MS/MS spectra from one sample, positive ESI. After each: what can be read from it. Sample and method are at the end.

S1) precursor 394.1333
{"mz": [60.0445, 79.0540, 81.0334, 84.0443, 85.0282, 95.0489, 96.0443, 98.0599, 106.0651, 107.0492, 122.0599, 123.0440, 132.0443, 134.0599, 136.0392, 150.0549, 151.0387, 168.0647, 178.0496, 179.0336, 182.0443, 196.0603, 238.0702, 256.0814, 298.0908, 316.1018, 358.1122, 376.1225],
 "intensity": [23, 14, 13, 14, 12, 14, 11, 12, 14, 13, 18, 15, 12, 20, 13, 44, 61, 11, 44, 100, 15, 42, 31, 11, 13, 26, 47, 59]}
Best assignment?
[M+H]+ of C15H23NO11; a weak lead is CC(=O)NC1C(O)CC(O)(C(=O)O)OC1C(OC(C)=O)C(O)COC(C)=O or something close to it. Eluted at 87 s.
Annotated peaks: 376.1225 = C15H22NO10+ loss of H2O; 358.1122 = C15H20NO9+ loss of 2 H2O; 316.1018 = C13H18NO8+ loss of C2H6O3; 298.0908 = C13H16NO7+ loss of C2H8O4; 256.0814 = C11H14NO6+; 196.0603 = C9H10NO4+; 182.0443 = C8H8NO4+; 179.0336 = C9H7O4+; 178.0496 = C9H8NO3+; 168.0647 = C8H10NO3+; 151.0387 = C8H7O3+; 150.0549 = C8H8NO2+; 136.0392 = C7H6NO2+; 134.0599 = C8H8NO+; 132.0443 = C8H6NO+; 123.0440 = C7H7O2+; 122.0599 = C7H8NO+; 107.0492 = C7H7O+; 106.0651 = C7H8N+; 98.0599 = C5H8NO+; 96.0443 = C5H6NO+; 95.0489 = C6H7O+; 85.0282 = C4H5O2+; 84.0443 = C4H6NO+; 81.0334 = C5H5O+; 79.0540 = C6H7+; 60.0445 = C2H6NO+
Ranked candidates for C15H23NO11 [M+H]+: 20% CC(=O)NC1C(O)CC(O)(C(=O)O)OC1C(OC(C)=O)C(O)COC(C)=O; 14% CC(=O)NC1C(O)CC(O)(C(=O)O)OC1C(O)C(COC(C)=O)OC(C)=O; 6% CC(=O)NC(C(O)CC(=O)C(=O)O)C(O)C(OC(C)=O)C(O)COC(C)=O; 4% CC(=O)NC(C(O)CC(=O)C(=O)O)C(O)C(O)C(COC(C)=O)OC(C)=O; 56% none of these

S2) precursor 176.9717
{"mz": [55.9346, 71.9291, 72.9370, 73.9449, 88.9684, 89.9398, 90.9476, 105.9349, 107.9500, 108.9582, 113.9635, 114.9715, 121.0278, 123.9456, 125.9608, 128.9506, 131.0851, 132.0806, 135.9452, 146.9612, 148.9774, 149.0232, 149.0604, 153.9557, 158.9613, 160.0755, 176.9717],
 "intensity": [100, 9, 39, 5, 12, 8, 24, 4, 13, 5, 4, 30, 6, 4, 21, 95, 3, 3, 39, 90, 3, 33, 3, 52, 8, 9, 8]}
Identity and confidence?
Likely inorganic or metal-containing ion. Eluted at 86 s.

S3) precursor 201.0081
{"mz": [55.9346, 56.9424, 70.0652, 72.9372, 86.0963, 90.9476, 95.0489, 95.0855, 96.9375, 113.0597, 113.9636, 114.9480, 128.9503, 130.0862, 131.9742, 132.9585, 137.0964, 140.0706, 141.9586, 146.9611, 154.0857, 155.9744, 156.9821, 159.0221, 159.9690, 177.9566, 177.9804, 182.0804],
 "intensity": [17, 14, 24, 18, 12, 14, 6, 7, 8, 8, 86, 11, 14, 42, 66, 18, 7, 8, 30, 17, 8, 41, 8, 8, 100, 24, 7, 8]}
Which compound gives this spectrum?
Likely inorganic or metal-containing ion. Eluted at 92 s.

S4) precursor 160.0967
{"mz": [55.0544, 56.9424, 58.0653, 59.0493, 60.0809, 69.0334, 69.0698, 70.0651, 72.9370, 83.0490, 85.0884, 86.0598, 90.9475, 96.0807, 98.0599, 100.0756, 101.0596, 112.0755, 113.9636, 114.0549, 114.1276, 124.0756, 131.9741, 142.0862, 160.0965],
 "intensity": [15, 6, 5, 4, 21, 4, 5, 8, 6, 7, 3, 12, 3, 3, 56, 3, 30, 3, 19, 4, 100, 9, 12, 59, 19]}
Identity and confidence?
C7H14NO3+; most likely C7H13NO3 as [M+H]+. No structure assigned. Eluted at 73 s.
Annotated peaks: 160.0965 = C7H14NO3+ (precursor); 142.0862 = C7H12NO2+ loss of H2O; 124.0756 = C7H10NO+ loss of 2 H2O; 101.0596 = C5H9O2+ loss of C2H5NO; 98.0599 = C5H8NO+ loss of C2H6O2; 86.0598 = C4H8NO+ loss of C3H6O2; 83.0490 = C5H7O+ loss of C2H7NO2; 70.0651 = C4H8N+ loss of C3H6O3; 69.0698 = C5H9+ loss of C2H5NO3; 69.0334 = C4H5O+ loss of C3H9NO2; 60.0809 = C3H10N+; 58.0653 = C3H8N+; 55.0544 = C4H7+
Ranked candidates for C7H13NO3 [M+H]+: 12% 1-(2,3-dihydroxypropyl)pyrrolidin-2-one, O=C1CCCN1CC(O)CO (in silico); 88% none of these

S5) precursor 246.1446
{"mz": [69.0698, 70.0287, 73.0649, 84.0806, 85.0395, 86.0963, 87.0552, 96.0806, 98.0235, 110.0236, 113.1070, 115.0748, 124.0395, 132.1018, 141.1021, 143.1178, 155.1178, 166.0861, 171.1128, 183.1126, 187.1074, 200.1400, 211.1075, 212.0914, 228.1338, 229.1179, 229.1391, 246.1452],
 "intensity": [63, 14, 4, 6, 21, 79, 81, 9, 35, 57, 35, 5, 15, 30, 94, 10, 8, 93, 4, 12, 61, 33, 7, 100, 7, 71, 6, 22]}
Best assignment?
C10H20N3O4+; most likely C10H19N3O4 as [M+H]+. No structure assigned. Likely class: Carboxylic acids and derivatives. Eluted at 109 s.
Annotated peaks: 246.1452 = C10H20N3O4+ (precursor); 229.1179 = C10H17N2O4+ loss of NH3; 228.1338 = C10H18N3O3+ loss of H2O; 211.1075 = C10H15N2O3+ loss of H2O + NH3; 200.1400 = C9H18N3O2+ loss of CH2O2; 187.1074 = C8H15N2O3+ loss of C2H5NO; 183.1126 = C9H15N2O2+ loss of CH5NO2; 171.1128 = C8H15N2O2+ loss of C2H5NO2; 166.0861 = C9H12NO2+ loss of CH8N2O2; 155.1178 = C8H15N2O+ loss of C2H5NO3; 143.1178 = C7H15N2O+; 141.1021 = C7H13N2O+; 132.1018 = C6H14NO2+; 124.0395 = C6H6NO2+; 115.0748 = C6H11O2+; 113.1070 = C6H13N2+; 110.0236 = C5H4NO2+; 98.0235 = C4H4NO2+; 96.0806 = C6H10N+; 87.0552 = C3H7N2O+; 86.0963 = C5H12N+; 85.0395 = C3H5N2O+; 84.0806 = C5H10N+; 73.0649 = C4H9O+; 70.0287 = C3H4NO+; 69.0698 = C5H9+
Ranked candidates for C10H19N3O4 [M+H]+: 18% Asparaginyl-Isoleucine, CCC(C)C(NC(=O)C(N)CC(N)=O)C(=O)O; 4% Asn-Leu, CC(C)CC(NC(=O)C(N)CC(N)=O)C(=O)O; 78% none of these

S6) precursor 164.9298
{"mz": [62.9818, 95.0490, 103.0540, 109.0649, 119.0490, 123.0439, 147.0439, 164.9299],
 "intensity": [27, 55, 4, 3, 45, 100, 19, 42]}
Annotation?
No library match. No confident formula. Eluted at 65 s.

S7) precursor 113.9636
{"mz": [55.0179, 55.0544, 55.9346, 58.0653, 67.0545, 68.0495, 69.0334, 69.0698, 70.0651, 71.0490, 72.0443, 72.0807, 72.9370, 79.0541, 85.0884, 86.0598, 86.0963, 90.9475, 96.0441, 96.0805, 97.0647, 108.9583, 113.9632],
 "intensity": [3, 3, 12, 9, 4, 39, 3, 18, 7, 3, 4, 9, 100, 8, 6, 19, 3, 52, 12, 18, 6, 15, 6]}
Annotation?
Likely iron adduct ion: FeC2H4NO+. Eluted at 76 s.

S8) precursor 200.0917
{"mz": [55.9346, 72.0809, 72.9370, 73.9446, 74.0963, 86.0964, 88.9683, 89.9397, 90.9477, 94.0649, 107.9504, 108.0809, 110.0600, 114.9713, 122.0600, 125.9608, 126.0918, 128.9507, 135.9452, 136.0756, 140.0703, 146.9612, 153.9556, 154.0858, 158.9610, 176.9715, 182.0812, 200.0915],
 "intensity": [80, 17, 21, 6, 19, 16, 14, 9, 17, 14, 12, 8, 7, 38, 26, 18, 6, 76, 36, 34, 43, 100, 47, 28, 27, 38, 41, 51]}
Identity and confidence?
Composition C9H14NO4+; not identified further. This scan alone may not settle the call. Some main peaks are unassigned, so the spectrum may be mixed. Eluted at 110 s.

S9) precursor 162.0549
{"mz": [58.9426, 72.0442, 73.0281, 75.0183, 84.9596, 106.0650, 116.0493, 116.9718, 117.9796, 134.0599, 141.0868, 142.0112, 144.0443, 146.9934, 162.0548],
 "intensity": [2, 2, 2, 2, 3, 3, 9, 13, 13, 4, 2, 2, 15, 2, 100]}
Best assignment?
C9H8NO2+; most likely C9H7NO2 as [M+H]+. No structure assigned. Eluted at 111 s.

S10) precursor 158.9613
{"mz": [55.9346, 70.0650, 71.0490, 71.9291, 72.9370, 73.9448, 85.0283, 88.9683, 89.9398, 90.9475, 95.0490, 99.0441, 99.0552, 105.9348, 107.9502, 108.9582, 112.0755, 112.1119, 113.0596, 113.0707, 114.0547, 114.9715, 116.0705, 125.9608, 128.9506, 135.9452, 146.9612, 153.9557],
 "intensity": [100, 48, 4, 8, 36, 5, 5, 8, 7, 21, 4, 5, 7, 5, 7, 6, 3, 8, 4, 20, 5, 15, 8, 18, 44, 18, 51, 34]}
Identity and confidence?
Likely iron adduct ion: FeC3H5NO3+. Eluted at 77 s.

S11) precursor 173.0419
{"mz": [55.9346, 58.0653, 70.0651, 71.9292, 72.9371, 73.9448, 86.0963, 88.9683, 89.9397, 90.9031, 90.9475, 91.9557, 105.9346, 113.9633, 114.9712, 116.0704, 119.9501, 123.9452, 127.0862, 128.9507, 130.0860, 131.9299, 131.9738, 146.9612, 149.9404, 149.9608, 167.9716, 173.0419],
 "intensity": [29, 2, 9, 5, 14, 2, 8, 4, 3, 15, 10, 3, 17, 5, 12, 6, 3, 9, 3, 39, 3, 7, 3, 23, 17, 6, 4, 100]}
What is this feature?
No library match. No confident formula. Eluted at 64 s.

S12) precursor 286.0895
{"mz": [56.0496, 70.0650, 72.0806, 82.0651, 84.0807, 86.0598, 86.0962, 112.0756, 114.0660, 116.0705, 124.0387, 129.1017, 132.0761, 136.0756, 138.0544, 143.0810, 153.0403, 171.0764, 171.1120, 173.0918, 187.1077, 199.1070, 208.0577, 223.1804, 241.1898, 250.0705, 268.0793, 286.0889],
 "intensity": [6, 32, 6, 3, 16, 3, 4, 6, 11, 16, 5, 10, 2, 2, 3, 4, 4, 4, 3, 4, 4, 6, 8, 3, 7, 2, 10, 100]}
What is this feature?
Ion formula probably C10H17NNaO7+. This ion alone may not settle the call. Eluted at 68 s.
Annotated peaks: 286.0889 = C10H17NNaO7+ (precursor); 268.0793 = C10H15NNaO6+ loss of H2O; 208.0577 = C8H11NNaO4+ loss of C2H6O3; 138.0544 = C7H8NO2+; 136.0756 = C8H10NO+; 124.0387 = C6H6NO2+; 116.0705 = C5H10NO2+; 112.0756 = C6H10NO+; 86.0962 = C5H12N+; 86.0598 = C4H8NO+; 84.0807 = C5H10N+; 82.0651 = C5H8N+; 72.0806 = C4H10N+; 70.0650 = C4H8N+; 56.0496 = C3H6N+

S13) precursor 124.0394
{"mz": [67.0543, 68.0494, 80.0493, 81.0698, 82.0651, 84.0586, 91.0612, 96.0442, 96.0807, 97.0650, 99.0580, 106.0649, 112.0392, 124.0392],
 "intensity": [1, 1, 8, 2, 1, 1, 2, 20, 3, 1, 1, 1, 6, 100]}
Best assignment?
C6H6NO2+; most likely C6H5NO2 as [M+H]+. No structure assigned. Eluted at 112 s.
Annotated peaks: 124.0392 = C6H6NO2+ (precursor); 96.0442 = C5H6NO+ loss of CO; 80.0493 = C5H6N+ loss of CO2; 68.0494 = C4H6N+ loss of C2O2

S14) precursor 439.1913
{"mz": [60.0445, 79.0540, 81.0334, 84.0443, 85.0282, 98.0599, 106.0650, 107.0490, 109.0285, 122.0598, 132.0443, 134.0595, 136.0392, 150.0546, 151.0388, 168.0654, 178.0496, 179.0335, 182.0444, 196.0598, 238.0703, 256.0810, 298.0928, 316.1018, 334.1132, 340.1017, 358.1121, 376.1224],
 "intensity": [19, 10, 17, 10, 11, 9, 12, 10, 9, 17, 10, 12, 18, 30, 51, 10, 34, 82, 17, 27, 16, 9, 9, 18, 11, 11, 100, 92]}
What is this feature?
C17H31N2O11+; most likely C17H27NO11 as [M+NH4]+. No structure assigned. Eluted at 78 s.
Annotated peaks: 376.1224 = C15H22NO10+ loss of C2H9NO; 358.1121 = C15H20NO9+ loss of C2H11NO2; 340.1017 = C15H18NO8+ loss of C2H13NO3; 334.1132 = C13H20NO9+; 238.0703 = C11H12NO5+; 196.0598 = C9H10NO4+; 182.0444 = C8H8NO4+; 179.0335 = C9H7O4+; 178.0496 = C9H8NO3+; 168.0654 = C8H10NO3+; 151.0388 = C8H7O3+; 150.0546 = C8H8NO2+; 136.0392 = C7H6NO2+; 134.0595 = C8H8NO+; 132.0443 = C8H6NO+; 122.0598 = C7H8NO+; 109.0285 = C6H5O2+; 107.0490 = C7H7O+; 106.0650 = C7H8N+; 98.0599 = C5H8NO+; 85.0282 = C4H5O2+; 84.0443 = C4H6NO+; 81.0334 = C5H5O+; 79.0540 = C6H7+; 60.0445 = C2H6NO+

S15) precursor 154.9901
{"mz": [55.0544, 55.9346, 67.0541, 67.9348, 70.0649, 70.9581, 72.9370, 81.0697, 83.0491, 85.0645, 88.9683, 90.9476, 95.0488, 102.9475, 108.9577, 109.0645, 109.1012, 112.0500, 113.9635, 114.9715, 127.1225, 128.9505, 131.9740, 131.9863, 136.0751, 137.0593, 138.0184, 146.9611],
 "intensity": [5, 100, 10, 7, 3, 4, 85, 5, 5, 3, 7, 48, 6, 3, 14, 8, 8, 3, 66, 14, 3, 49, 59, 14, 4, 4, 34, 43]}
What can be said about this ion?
Likely inorganic or metal-containing ion. Eluted at 91 s.

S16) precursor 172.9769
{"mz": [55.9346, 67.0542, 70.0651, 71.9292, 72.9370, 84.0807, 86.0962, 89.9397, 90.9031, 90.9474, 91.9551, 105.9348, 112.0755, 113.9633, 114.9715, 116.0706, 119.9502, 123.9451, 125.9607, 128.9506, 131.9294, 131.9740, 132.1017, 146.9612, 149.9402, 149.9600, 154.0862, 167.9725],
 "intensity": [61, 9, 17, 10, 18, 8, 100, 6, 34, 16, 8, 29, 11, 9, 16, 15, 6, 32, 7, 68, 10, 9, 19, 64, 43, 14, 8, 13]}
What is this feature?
Likely inorganic or metal-containing ion. Eluted at 75 s.

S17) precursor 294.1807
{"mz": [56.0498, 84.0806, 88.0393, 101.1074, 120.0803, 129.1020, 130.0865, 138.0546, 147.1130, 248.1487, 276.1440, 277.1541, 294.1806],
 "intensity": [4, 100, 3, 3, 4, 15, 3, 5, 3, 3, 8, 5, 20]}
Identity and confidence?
[M+H]+ of C15H23N3O3; a weak lead is Lysylphenylalanine, NCCCCC(N)C(=O)NC(Cc1ccccc1)C(=O)O or something close to it. Eluted at 74 s.
Annotated peaks: 294.1806 = C15H24N3O3+ (precursor); 277.1541 = C15H21N2O3+ loss of NH3; 138.0546 = C7H8NO2+; 129.1020 = C6H13N2O+; 120.0803 = C8H10N+; 84.0806 = C5H10N+
Ranked candidates for C15H23N3O3 [M+H]+: 57% Lysylphenylalanine, NCCCCC(N)C(=O)NC(Cc1ccccc1)C(=O)O; 6% phenylalanyllysine, NCCCCC(NC(=O)C(N)Cc1ccccc1)C(=O)O; 37% none of these

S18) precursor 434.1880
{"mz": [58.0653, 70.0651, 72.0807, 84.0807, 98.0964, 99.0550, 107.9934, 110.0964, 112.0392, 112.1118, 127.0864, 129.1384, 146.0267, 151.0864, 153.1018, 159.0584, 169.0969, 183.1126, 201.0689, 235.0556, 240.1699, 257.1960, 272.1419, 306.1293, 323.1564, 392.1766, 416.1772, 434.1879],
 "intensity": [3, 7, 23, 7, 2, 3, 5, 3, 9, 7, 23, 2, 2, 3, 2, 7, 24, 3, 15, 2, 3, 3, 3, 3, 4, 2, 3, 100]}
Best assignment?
C17H32N5O4S2+; most likely C17H31N5O4S2 as [M+H]+. No structure assigned. Eluted at 71 s.
Annotated peaks: 434.1879 = C17H32N5O4S2+ (precursor); 416.1772 = C17H30N5O3S2+ loss of H2O; 392.1766 = C15H30N5O3S2+ loss of C2H2O; 323.1564 = C12H27N4O2S2+; 306.1293 = C12H24N3O2S2+; 272.1419 = C12H22N3O2S+; 257.1960 = C12H25N4O2+; 240.1699 = C12H22N3O2+; 183.1126 = C9H15N2O2+; 169.0969 = C8H13N2O2+; 159.0584 = C6H11N2OS+; 153.1018 = C8H13N2O+; 151.0864 = C8H11N2O+; 146.0267 = C5H8NO2S+; 129.1384 = C7H17N2+; 127.0864 = C6H11N2O+; 112.1118 = C7H14N+; 112.0392 = C5H6NO2+; 110.0964 = C7H12N+; 107.9934 = C2H6NS2+; 99.0550 = C4H7N2O+; 98.0964 = C6H12N+; 84.0807 = C5H10N+; 72.0807 = C4H10N+; 70.0651 = C4H8N+; 58.0653 = C3H8N+

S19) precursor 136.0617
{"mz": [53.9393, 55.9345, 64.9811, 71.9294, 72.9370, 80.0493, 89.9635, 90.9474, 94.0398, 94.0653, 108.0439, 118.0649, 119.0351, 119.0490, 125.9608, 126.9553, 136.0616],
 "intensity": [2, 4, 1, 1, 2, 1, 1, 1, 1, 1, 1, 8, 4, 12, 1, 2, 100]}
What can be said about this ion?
Composition C5H6N5+; not identified further. Eluted at 86 s.

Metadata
Source: Mus musculus
Mass spectrometer: Q Exactive
Genotype: wild type
Material: feces
Extract: 70% methanol
Project: BAAT knockout mouse metabolome
